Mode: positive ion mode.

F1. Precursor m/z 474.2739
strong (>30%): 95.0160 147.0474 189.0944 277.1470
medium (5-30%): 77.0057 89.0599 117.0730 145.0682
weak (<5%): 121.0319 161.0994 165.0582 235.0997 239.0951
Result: Low-mass fragments fit 89.0599 C4H9O2+. Ranked ion formulas (unconfirmed): C20H44NO9S+, score 0.42. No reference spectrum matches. It comes off at 6.1 min.

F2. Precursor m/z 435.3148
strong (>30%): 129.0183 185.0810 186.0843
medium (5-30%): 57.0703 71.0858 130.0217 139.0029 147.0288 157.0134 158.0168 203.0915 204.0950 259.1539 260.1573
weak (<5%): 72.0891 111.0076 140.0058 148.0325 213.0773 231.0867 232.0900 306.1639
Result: Low-mass fragments fit 157.0134 C6H5O5+, 147.0288 C5H7O5+, 129.0183 C5H5O4+, 71.0858 C5H11+, 57.0703 C4H9+. Formula: undetermined. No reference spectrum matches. It comes off at 6.6 min.

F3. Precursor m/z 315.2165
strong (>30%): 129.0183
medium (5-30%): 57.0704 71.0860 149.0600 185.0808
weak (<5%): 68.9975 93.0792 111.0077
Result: C17H31O5+; most likely C17H30O5 as [M+H]+. No structure assigned. Estimated probability 0.78. It comes off at 6.6 min.
Fragment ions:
m/z 185.0808 C9H13O4+
m/z 149.0600 C9H9O2+
m/z 129.0183 C5H5O4+
m/z 111.0077 C5H3O3+
m/z 71.0860 C5H11+
m/z 57.0704 C4H9+

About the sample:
Species: Homo sapiens
Mass spectrometer: Q Exactive
This injection: material: skin swab
Study: Pharm vs Control Skin study
MassIVE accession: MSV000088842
